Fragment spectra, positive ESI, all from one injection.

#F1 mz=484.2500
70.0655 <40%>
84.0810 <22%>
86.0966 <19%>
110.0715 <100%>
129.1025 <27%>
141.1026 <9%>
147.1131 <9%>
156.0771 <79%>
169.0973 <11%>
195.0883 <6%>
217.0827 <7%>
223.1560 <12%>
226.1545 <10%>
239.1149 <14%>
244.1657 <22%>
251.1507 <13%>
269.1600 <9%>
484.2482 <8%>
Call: Small ions: 169.0973 C8H13N2O2+, 156.0771 C6H10N3O2+, 147.1131 C6H15N2O2+, 141.1026 C7H13N2O+, 110.0715 C5H8N3+, 86.0966 C5H12N+, 84.0810 C5H10N+, 70.0655 C4H8N+. Often a marker: 110.0715 (histidine immonium), 86.0966 (leucine or isoleucine immonium), 84.0810 (lysine or pipecolate immonium); isomers are possible. Formula candidates: C19H38N3O11+, score 0.35. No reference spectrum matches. Retention 0.3 min.

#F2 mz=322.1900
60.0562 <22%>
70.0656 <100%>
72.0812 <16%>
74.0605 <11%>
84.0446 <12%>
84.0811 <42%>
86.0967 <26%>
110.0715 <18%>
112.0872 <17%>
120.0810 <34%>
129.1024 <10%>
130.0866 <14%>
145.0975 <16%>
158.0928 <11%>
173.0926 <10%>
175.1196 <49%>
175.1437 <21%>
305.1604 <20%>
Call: Small ions: 173.0926 C7H13N2O3+, 158.0928 C6H12N3O2+, 145.0975 C6H13N2O2+, 130.0866 C6H12NO2+, 120.0810 C8H10N+, 112.0872 C5H10N3+, 110.0715 C5H8N3+, 86.0967 C5H12N+, 84.0811 C5H10N+, 84.0446 C4H6NO+, 74.0605 C3H8NO+, 72.0812 C4H10N+, 70.0656 C4H8N+. Often a marker: 120.0810 (phenylalanine immonium), 110.0715 (histidine immonium), 86.0967 (leucine or isoleucine immonium); isomers are possible. No confident formula. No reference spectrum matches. Retention 0.4 min.

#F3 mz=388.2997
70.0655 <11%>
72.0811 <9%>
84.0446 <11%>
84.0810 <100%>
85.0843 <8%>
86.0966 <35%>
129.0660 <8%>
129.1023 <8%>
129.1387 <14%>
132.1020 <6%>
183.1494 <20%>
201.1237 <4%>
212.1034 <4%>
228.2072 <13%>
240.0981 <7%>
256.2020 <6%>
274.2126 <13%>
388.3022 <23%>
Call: Small ions: 132.1020 C6H14NO2+, 129.1387 C7H17N2+, 129.0660 C5H9N2O2+, 86.0966 C5H12N+, 84.0810 C5H10N+, 84.0446 C4H6NO+, 72.0811 C4H10N+, 70.0655 C4H8N+. Often a marker: 86.0966 (leucine or isoleucine immonium), 84.0810 (lysine or pipecolate immonium); isomers are possible. Formula candidates: C28H38N+, score 0.13. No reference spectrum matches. Retention 0.6 min.

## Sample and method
Organism or sample type: Mus musculus
Mass spectrometer: Q Exactive
Study design: Mice received a single intraperitoneal dose of ampicillin, vancomycin or PBS control, and gut and other organ samples were collected 1 or 6 days later. The study examines how antibiotics alter the metabolome across body sites. These plates cover gut samples.
This injection: method: reverse phase C18, positive ESI, Q Exactive; extract: methanol-water (1:1); material: duodenum
Data set: ABX 3D Mouse Plates 1-16
